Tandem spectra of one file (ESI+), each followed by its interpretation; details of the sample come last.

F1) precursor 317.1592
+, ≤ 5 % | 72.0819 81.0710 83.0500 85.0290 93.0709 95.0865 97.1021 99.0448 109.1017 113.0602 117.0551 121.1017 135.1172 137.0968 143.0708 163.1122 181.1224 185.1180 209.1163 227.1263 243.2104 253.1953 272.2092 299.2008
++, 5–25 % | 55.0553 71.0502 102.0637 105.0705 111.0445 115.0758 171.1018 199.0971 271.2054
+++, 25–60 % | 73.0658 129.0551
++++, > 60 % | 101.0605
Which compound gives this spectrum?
Formula candidates: C15H25O7+ (80% of fragment height). If right, neutral C15H24O7, [M+H]+. Assuming C15H25O7+: fragments: 199.0971 C10H15O4+, 171.1018 C9H15O3+, 129.0551 C6H9O3+, 115.0758 C6H11O2+, 111.0445 C6H7O2+, 109.1017 C8H13+, 105.0705 C8H9+, 101.0605 C5H9O2+, 73.0658 C4H9O+, 71.0502 C4H7O+, 55.0553 C4H7+. Mass differences fit C6H10O4 to 171.1018. RT = 7.5 min

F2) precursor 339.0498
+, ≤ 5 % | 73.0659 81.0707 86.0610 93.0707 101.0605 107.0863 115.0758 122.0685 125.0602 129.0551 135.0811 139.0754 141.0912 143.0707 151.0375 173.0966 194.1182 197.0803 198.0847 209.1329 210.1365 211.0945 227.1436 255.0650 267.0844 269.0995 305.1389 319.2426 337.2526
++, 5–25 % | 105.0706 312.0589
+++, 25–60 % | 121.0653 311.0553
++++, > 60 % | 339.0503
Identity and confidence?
Ion formula probably C18H11O7+. This ion alone may not settle the call. RT = 7.5 min

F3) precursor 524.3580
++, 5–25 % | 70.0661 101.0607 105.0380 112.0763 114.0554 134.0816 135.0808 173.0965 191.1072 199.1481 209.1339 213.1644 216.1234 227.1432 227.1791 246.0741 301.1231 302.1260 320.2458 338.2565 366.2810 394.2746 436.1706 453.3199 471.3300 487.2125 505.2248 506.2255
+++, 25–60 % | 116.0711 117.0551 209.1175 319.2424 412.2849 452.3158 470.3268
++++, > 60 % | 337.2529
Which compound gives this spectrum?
Likely formula C29H49NO7 ([M+H]+, ion C29H50NO7+). RT = 7.5 min.
Annotated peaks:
- 70.0661: C4H8N+
- 101.0607: C5H9O2+
- 112.0763: C6H10NO+
- 114.0554: C5H8NO2+
- 116.0711: C5H10NO2+
- 117.0551: C5H9O3+
- 134.0816: C5H12NO3+
- 173.0965: C12H13O+
- 191.1072: C12H15O2+
- 199.1481: C15H19+
- 209.1175: C12H17O3+
- 209.1339: C16H17+
- 213.1644: C16H21+
- 216.1234: C10H18NO4+
- 227.1432: C16H19O+
- 227.1791: C17H23+
- 394.2746: C26H36NO2+
- 412.2849: C26H38NO3+
- 452.3158: C29H42NO3+ (H8O4 lost)
- 470.3268: C29H44NO4+ (3 H2O lost)

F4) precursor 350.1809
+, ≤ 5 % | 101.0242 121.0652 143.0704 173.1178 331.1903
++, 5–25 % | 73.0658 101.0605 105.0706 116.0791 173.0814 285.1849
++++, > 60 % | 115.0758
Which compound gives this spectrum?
Likely formula C15H24O8 ([M+NH4]+, ion C15H28NO8+). This scan alone may not settle the call. RT = 7.5 min.
Annotated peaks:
- 73.0658: C4H9O+
- 101.0605: C5H9O2+
- 105.0706: C8H9+
- 115.0758: C6H11O2+
- 173.0814: C8H13O4+

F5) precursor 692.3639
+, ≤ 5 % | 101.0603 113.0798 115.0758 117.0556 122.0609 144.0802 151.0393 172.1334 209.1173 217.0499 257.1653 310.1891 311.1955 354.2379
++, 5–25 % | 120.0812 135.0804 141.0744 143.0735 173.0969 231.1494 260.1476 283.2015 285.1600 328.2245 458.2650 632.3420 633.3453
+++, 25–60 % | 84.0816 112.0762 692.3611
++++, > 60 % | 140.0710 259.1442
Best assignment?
Ion formula probably C34H55NNaO12+. This ion alone may not settle the call. RT = 7.5 min.
Annotated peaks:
- 84.0816: C5H10N+
- 112.0762: C6H10NO+
- 117.0556: C5H9O3+
- 120.0812: C8H10N+
- 140.0710: C7H10NO2+
- 172.1334: C9H18NO2+
- 173.0969: C12H13O+
- 328.2245: C19H31NNaO2+
- 632.3420: C32H51NNaO10+ (C2H4O2 lost)
- 692.3611: precursor

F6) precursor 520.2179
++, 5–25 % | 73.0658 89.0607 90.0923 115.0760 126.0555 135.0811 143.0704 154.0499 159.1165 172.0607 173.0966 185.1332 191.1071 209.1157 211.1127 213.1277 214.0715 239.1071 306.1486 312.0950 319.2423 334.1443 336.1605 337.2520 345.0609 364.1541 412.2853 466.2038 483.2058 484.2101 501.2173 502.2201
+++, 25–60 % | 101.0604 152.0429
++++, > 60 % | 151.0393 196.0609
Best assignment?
Likely formula C26H33NO10 ([M+H]+, ion C26H34NO10+). This scan alone may not settle the call. RT = 7.5 min.
Annotated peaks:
- 73.0658: C4H9O+
- 89.0607: C4H9O2+
- 90.0923: C4H12NO+
- 101.0604: C5H9O2+
- 115.0760: C6H11O2+
- 126.0555: C6H8NO2+
- 143.0704: C7H11O3+
- 151.0393: C8H7O3+
- 159.1165: C12H15+
- 172.0607: C7H10NO4+
- 173.0966: C12H13O+
- 185.1332: C14H17+
- 191.1071: C12H15O2+
- 196.0609: C9H10NO4+
- 211.1127: C15H15O+
- 213.1277: C15H17O+
- 214.0715: C9H12NO5+
- 239.1071: C16H15O2+
- 306.1486: C20H20NO2+
- 312.0950: C10H18NO10+
- 336.1605: C21H22NO3+
- 345.0609: C17H13O8+
- 364.1541: C19H24O7+•

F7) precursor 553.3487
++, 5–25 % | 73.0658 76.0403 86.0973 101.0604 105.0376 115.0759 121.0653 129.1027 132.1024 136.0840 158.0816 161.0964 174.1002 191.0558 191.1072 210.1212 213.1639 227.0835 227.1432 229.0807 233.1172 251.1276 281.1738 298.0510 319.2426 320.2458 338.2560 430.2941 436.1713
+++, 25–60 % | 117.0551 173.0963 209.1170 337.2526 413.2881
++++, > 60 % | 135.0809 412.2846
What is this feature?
Ion formula probably C29H49N2O8+. This ion alone may not settle the call. RT = 7.5 min.
Annotated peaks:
- 73.0658: C4H9O+
- 76.0403: C2H6NO2+
- 86.0973: C5H12N+
- 101.0604: C5H9O2+
- 115.0759: C6H11O2+
- 117.0551: C5H9O3+
- 129.1027: C6H13N2O+
- 132.1024: C6H14NO2+
- 158.0816: C7H12NO3+
- 161.0964: C11H13O+
- 173.0963: C12H13O+
- 191.0558: C7H11O6+
- 191.1072: C12H15O2+
- 209.1170: C12H17O3+
- 213.1639: C16H21+
- 227.1432: C16H19O+
- 233.1172: C14H17O3+
- 251.1276: C14H19O4+
- 412.2846: C26H38NO3+

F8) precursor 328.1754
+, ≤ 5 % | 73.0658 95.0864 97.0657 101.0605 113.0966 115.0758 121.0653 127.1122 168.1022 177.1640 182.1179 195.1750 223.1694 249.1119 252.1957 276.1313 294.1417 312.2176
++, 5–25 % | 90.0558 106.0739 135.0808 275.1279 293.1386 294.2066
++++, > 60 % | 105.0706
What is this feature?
Ion formula probably C16H26NO6+. RT = 7.5 min.
Annotated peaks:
- 73.0658: C4H9O+
- 105.0706: C8H9+
- 113.0966: C7H13O+
- 127.1122: C8H15O+
- 182.1179: C10H16NO2+
- 275.1279: C16H19O4+ (2 H2O + NH3 lost)
- 293.1386: C16H21O5+ (H2O + NH3 lost)

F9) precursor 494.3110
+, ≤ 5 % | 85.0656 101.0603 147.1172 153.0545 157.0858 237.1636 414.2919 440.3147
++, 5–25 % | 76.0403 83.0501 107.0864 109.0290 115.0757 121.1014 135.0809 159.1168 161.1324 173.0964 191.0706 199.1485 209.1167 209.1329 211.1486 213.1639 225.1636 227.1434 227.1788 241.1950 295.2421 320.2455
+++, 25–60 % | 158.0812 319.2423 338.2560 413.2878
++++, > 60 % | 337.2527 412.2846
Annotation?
Likely formula C27H43NO7 ([M+H]+, ion C27H44NO7+). RT = 7.5 min.
Structure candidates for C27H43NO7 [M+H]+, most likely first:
- CC(CCC(=O)NCC(=O)O)C1CCC2C3C(O)CC4CC(OC=O)CCC4(C)C3CC(O)C12C (in silico) 7%
- CC(CCC(=O)NCC(=O)O)C1CCC2C3C(OC=O)CC4CC(O)CCC4(C)C3CC(O)C12C (in silico) 3%
- none of these 90%
Annotated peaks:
- 76.0403: C2H6NO2+
- 83.0501: C5H7O+
- 85.0656: C5H9O+
- 101.0603: C5H9O2+
- 107.0864: C8H11+
- 109.0290: C6H5O2+
- 115.0757: C6H11O2+
- 121.1014: C9H13+
- 147.1172: C11H15+
- 153.0545: C8H9O3+
- 157.0858: C8H13O3+
- 158.0812: C7H12NO3+
- 159.1168: C12H15+
- 161.1324: C12H17+
- 173.0964: C12H13O+
- 191.0706: C11H11O3+
- 199.1485: C15H19+
- 209.1329: C16H17+
- 211.1486: C16H19+
- 213.1639: C16H21+
- 225.1636: C17H21+
- 227.1434: C16H19O+
- 237.1636: C18H21+
- 241.1950: C18H25+
- 295.2421: C22H31+
- 319.2423: C24H31+
- 337.2527: C24H33O+
- 412.2846: C26H38NO3+ (CH6O4 lost)

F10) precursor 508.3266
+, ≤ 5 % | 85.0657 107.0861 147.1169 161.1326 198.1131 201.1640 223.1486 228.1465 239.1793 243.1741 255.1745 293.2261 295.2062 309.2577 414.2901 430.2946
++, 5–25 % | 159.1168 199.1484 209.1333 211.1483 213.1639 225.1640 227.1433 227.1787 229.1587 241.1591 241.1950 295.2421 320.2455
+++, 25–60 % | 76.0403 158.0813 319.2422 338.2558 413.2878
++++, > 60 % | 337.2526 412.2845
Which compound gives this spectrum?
Likely formula C28H45NO7 ([M+H]+, ion C28H46NO7+). RT = 7.5 min

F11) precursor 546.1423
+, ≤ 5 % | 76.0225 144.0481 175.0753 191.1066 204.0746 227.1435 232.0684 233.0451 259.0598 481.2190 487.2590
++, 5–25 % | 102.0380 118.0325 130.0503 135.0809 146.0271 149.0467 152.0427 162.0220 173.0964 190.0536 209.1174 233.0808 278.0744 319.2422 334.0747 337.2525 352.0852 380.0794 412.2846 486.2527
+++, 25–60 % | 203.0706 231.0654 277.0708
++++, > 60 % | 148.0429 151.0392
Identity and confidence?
Ion formula probably C26H28NO10S+. RT = 7.5 min.
Annotated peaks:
- 76.0225: C2H6NS+
- 102.0380: C4H8NS+
- 118.0325: C4H8NOS+
- 130.0503: C5H8NO3+
- 146.0271: C5H8NO2S+
- 148.0429: C5H10NO2S+
- 151.0392: C8H7O3+
- 162.0220: C5H8NO3S+
- 173.0964: C12H13O+
- 175.0753: C11H11O2+
- 190.0536: C7H12NO3S+
- 191.1066: C12H15O2+
- 203.0706: C12H11O3+
- 209.1174: C12H17O3+
- 227.1435: C16H19O+
- 231.0654: C13H11O4+
- 233.0451: C12H9O5+
- 233.0808: C13H13O4+
- 277.0708: C14H13O6+
- 334.0747: C16H16NO5S+
- 352.0852: C16H18NO6S+

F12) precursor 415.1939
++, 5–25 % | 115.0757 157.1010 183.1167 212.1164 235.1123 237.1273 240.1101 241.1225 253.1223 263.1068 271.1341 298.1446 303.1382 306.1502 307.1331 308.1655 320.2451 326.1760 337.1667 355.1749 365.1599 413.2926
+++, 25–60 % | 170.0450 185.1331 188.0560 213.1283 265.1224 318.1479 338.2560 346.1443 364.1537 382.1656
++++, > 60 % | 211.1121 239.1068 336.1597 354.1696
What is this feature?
Ion formula probably C23H28NO6+. The selected precursor is its M+1 isotope peak. RT = 7.5 min

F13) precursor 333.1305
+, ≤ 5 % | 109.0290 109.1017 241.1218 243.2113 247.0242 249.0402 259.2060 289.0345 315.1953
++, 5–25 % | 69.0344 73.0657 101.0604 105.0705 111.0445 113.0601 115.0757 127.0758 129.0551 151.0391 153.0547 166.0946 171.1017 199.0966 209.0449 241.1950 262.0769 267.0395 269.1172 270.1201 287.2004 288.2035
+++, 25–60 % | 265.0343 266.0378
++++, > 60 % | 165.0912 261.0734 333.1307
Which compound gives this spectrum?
Likely formula C16H22O6 ([M+Na]+, ion C16H22NaO6+). RT = 7.6 min.
Annotated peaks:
- 69.0344: C4H5O+
- 73.0657: C4H9O+
- 101.0604: C5H9O2+
- 105.0705: C8H9+
- 109.0290: C6H5O2+
- 109.1017: C8H13+
- 111.0445: C6H7O2+
- 113.0601: C6H9O2+
- 115.0757: C6H11O2+
- 127.0758: C7H11O2+
- 129.0551: C6H9O3+
- 151.0391: C8H7O3+
- 153.0547: C8H9O3+
- 165.0912: C10H13O2+
- 171.1017: C9H15O3+
- 199.0966: C10H15O4+
- 209.0449: C10H9O5+
- 261.0734: C12H14NaO5+ (C4H8O lost)
- 333.1307: precursor

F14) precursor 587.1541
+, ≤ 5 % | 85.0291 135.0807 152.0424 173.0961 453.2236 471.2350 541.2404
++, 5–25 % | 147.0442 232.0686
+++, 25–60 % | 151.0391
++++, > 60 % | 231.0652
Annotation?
Formula candidates: C24H31N2O13S+ (79% of fragment height). RT = 7.6 min

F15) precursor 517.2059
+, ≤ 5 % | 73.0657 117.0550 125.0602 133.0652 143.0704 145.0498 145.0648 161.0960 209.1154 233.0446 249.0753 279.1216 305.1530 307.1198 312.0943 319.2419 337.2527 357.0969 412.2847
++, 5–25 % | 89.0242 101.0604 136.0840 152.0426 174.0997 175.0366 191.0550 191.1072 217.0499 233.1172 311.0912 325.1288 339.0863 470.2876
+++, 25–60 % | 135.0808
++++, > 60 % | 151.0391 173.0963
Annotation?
Likely formula C27H32O10 ([M+H]+, ion C27H33O10+). RT = 7.6 min.
Annotated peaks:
- 73.0657: C4H9O+
- 89.0242: C3H5O3+
- 101.0604: C5H9O2+
- 117.0550: C5H9O3+
- 151.0391: C8H7O3+
- 173.0963: C12H13O+
- 191.0550: C7H11O6+
- 191.1072: C12H15O2+
- 217.0499: C12H9O4+
- 233.1172: C14H17O3+
- 311.0912: C18H15O5+
- 325.1288: C16H21O7+
- 339.0863: C19H15O6+
- 357.0969: C19H17O7+

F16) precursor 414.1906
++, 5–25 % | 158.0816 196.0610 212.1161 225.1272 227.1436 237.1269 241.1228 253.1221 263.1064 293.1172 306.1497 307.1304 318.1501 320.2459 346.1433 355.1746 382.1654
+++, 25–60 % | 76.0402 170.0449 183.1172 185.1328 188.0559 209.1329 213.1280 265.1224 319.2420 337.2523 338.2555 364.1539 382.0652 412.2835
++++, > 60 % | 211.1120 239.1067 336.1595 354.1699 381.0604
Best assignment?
Ion formula probably C23H28NO6+. RT = 7.6 min.
Annotated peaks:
- 76.0402: C2H6NO2+
- 158.0816: C7H12NO3+
- 170.0449: C7H8NO4+
- 183.1172: C14H15+
- 185.1328: C14H17+
- 188.0559: C7H10NO5+
- 196.0610: C9H10NO4+
- 209.1329: C16H17+
- 211.1120: C15H15O+
- 213.1280: C15H17O+
- 225.1272: C16H17O+
- 227.1436: C16H19O+
- 237.1269: C17H17O+
- 239.1067: C16H15O2+
- 241.1228: C16H17O2+
- 253.1221: C17H17O2+
- 263.1064: C18H15O2+
- 265.1224: C18H17O2+
- 293.1172: C19H17O3+
- 306.1497: C20H20NO2+
- 318.1501: C21H20NO2+ (C2H8O4 lost)
- 336.1595: C21H22NO3+ (C2H6O3 lost)
- 346.1433: C22H20NO3+ (CH8O3 lost)
- 354.1699: C21H24NO4+ (C2H4O2 lost)
- 364.1539: C22H22NO4+ (CH6O2 lost)
- 382.1654: C22H24NO5+ (CH4O lost)

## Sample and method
Organism: Fusarium fujikuroi
Acquired on: Q Exactive
Treatment: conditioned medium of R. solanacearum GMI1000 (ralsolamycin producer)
Material: culture extract
Medium: low-nitrogen ICI medium (6 mM NH4NO3)
Data set: Fusarium
